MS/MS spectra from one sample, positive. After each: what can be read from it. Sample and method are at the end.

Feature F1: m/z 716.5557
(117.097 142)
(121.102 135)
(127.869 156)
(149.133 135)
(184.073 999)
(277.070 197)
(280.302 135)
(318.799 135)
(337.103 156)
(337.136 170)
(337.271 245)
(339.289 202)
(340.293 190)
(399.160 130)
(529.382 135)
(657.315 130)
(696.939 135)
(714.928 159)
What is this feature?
Ion formula probably C40H79NO7P+. RT = 1.6 min

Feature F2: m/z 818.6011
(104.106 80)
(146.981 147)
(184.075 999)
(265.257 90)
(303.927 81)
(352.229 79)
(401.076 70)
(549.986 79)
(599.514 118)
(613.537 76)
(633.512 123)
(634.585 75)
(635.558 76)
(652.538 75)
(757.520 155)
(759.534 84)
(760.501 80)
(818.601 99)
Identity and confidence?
Ion formula probably C48H85NO7P+. Likely class: Glycerophospholipids. Confidence 0.57. RT = 1.7 min.
Annotated peaks: 818.601: C48H85NO7P+ (precursor) | 759.534: C45H76O7P+ (loss of C3H9N) | 599.514: C36H72O4P+ | 352.229: C23H30NO2+ | 184.075: C12H10NO+ | 104.106: C5H14NO+

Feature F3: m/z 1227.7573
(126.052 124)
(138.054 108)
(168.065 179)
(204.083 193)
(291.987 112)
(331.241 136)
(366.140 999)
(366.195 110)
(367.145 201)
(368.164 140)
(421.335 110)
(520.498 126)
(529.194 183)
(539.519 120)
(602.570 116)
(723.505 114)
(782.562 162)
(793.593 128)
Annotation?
Likely formula C60H110N2O23 ([M+H]+, ion C60H111N2O23+). Confidence 0.74. RT = 1.7 min.
Annotated peaks: 793.593: C45H81N2O9+ | 782.562: C40H80NO13+ | 723.505: C41H71O10+ | 421.335: C29H43NO+• | 368.164: C25H22NO2+ | 366.195: C22H26N2O3+• | 366.140: C14H24NO10+ | 331.241: C25H31+ | 168.065: C8H10NO3+ | 138.054: C7H8NO2+
Possible structures for C60H110N2O23 [M+H]+ (probability): 0.13 Gb4Cer d18:1/16:0, CCCCCCCCCCCCCC=CC(O)C(COC1OC(CO)C(OC2OC(CO)C(OC3OC(CO)C(O)C(OC4OC(CO)C(O)C(O)C4NC(C)=O)C3O)C(O)C2O)C(O)C1O)NC(=O)CCCCCCCCCCCCCCC | 0.10 GA1 d18:1/16:0, CCCCCCCCCCCCCC=CC(O)C(COC1OC(CO)C(OC2OC(CO)C(OC3OC(CO)C(O)C(OC4OC(CO)C(O)C(O)C4O)C3NC(C)=O)C(O)C2O)C(O)C1O)NC(=O)CCCCCCCCCCCCCCC | 0.09 iGb4Cer d18:0/16:1, CCCCCCC=CCCCCCCCC(=O)NC(COC1OC(CO)C(OC2OC(CO)C(O)C(OC3OC(CO)C(O)C(OC4OC(CO)C(O)C(O)C4NC(C)=O)C3O)C2O)C(O)C1O)C(O)CCCCCCCCCCCCCCC | 0.06 GA1 d20:1/14:0, CCCCCCCCCCCCCCCC=CC(O)C(COC1OC(CO)C(OC2OC(CO)C(OC3OC(CO)C(O)C(OC4OC(CO)C(O)C(O)C4O)C3NC(C)=O)C(O)C2O)C(O)C1O)NC(=O)CCCCCCCCCCCCC | 0.62 other

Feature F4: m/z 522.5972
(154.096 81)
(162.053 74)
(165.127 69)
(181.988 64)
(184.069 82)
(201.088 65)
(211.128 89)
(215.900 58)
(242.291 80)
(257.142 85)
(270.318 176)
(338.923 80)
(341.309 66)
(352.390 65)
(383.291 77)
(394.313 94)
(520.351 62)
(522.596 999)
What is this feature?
Ion formula probably C36H76N+. RT = 1.8 min

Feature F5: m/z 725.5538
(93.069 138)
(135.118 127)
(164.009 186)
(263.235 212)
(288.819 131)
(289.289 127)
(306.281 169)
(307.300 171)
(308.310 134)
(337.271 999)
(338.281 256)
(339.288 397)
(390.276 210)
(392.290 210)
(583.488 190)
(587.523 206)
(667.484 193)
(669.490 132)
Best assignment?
Mass differences fit C4H8 to 669.490. By mass alone: 135.118 C10H15+, 93.069 C7H9+. RT = 1.9 min

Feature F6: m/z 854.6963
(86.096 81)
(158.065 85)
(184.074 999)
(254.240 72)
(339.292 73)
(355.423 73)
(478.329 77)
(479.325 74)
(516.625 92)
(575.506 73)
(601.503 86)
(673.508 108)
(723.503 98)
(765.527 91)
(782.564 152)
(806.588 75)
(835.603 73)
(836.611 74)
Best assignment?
Ion formula probably C50H97NO7P+. Confidence 0.57. RT = 1.9 min.
Annotated peaks: 575.506: C37H67O4+ | 478.329: C24H49NO6P+ | 86.096: C5H12N+

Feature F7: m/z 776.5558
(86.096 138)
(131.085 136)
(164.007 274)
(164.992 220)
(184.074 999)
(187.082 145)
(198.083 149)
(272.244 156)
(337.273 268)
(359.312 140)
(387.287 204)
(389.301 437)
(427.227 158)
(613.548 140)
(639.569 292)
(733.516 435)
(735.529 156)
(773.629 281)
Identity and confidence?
Ion formula probably C45H79NO7P+. RT = 2.1 min

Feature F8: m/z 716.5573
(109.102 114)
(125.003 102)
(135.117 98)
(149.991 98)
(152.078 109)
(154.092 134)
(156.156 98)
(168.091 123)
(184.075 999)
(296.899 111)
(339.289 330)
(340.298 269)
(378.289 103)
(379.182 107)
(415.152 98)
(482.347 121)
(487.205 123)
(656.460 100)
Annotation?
A weak lead: PC O-32:2, C40H78NO7P, [M+H]+. Confidence 0.64. RT = 2.5 min.
Annotated peaks: 340.298: C24H38N+ | 339.289: C21H39O3+ | 184.075: C12H10NO+ | 135.117: C10H15+ | 109.102: C8H13+

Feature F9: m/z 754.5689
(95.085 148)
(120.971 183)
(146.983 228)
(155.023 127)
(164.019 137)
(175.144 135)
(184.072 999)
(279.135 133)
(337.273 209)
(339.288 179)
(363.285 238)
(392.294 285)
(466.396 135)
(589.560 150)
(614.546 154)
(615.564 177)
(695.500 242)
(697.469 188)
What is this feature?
Mass differences fit C3H9N to 695.500. By mass alone: 95.085 C7H11+. Formula candidates: C41H82NNaO7P+ 0.21. RT = 2.8 min

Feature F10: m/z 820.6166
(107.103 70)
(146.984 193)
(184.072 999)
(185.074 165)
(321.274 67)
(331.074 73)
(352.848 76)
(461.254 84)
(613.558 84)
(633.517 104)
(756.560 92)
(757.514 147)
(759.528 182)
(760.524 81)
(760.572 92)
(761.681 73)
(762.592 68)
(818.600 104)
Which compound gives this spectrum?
A weak lead: PC O-40:6, C48H86NO7P, [M+H]+. Confidence 0.57. RT = 2.8 min.
Annotated peaks: 633.517: C36H74O6P+ | 613.558: C41H73O3+ | 184.072: C5H15NO4P+ | 146.984: C4H4O4P+

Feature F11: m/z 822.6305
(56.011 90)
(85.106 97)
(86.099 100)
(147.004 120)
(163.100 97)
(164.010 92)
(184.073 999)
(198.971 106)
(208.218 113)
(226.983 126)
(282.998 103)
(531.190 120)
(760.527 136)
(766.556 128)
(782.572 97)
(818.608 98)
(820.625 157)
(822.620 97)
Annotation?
A weak lead: PC O-40:5, C48H88NO7P, [M+H]+. A better scan would help confirm this. Confidence 0.69. RT = 2.8 min.
Annotated peaks: 184.073: C5H15NO4P+ | 164.010: C4H7NO4P+

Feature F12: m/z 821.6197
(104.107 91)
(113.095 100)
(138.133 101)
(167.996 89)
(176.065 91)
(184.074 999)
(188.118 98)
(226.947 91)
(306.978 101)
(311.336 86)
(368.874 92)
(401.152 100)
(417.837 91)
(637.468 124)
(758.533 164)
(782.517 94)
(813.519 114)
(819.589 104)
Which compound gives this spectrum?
By mass alone: 104.107 C5H14NO+. RT = 3.0 min

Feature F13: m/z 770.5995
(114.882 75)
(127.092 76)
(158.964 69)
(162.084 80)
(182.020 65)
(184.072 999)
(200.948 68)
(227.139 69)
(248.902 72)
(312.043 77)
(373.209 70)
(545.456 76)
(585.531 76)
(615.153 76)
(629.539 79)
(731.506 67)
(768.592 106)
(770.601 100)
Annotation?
A weak lead: PC O-36:3, C44H84NO7P, [M+H]+. Confidence 0.57. RT = 3.2 min.
Annotated peaks: 770.601: C44H85NO7P+ (precursor) | 545.456: C35H61O4+ | 227.139: C9H24O4P+ | 184.072: C5H15NO4P+ | 182.020: C4H9NO5P+

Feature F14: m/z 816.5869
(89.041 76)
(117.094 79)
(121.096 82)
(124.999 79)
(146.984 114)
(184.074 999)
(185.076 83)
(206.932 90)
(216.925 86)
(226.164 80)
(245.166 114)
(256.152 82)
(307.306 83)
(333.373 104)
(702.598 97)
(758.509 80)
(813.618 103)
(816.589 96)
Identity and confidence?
A weak lead: PC O-40:8, C48H82NO7P, [M+H]+. Confidence 0.57. RT = 3.2 min.
Annotated peaks: 816.589: C48H83NO7P+ (precursor) | 758.509: C44H73NO7P+ (loss of C4H10) | 184.074: C5H15NO4P+ | 146.984: C4H4O4P+ | 124.999: C2H6O4P+

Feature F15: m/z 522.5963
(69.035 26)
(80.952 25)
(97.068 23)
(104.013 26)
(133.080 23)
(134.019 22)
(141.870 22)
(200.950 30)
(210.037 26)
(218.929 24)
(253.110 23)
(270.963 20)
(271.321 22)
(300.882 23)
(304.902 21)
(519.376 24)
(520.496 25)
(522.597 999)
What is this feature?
Ion formula probably C36H76N+. RT = 3.3 min

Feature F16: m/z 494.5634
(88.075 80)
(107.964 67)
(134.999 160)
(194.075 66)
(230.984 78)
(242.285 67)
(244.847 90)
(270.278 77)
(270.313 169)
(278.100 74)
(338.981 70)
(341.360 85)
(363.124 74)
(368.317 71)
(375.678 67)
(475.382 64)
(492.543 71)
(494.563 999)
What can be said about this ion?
By mass alone: 88.075 C4H10NO+. RT = 3.4 min

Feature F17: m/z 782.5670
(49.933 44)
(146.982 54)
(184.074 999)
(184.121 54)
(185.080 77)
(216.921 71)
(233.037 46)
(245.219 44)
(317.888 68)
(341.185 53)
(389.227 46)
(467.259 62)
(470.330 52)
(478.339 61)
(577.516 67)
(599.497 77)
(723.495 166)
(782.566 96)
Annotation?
Probably PC 36:4, C44H80NO8P, as [M+H]+. Confidence 0.74. RT = 3.8 min.
Annotated peaks: 782.566: C44H81NO8P+ (precursor) | 723.495: C41H72O8P+ (loss of C3H9N) | 577.516: C37H69O4+ | 389.227: C30H29+ | 341.185: C18H30O4P+ | 184.074: C5H15NO4P+

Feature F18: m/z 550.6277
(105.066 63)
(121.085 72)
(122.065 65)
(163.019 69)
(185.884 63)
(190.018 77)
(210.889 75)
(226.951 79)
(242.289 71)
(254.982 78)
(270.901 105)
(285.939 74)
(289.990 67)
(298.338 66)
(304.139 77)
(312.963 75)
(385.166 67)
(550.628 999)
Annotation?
Ion formula probably C38H80N+. RT = 3.9 min

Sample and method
Mass spectrometer: maXis
Study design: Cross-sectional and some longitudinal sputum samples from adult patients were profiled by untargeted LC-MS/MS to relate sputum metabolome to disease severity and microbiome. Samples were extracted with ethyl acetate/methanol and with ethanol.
Sample metadata: run type: blank; method: C18 reversed-phase, positive ESI, maXis qTOF
Study: Cross Sectional CF Sputum Samples
Tags: cystic fibrosis, sputum
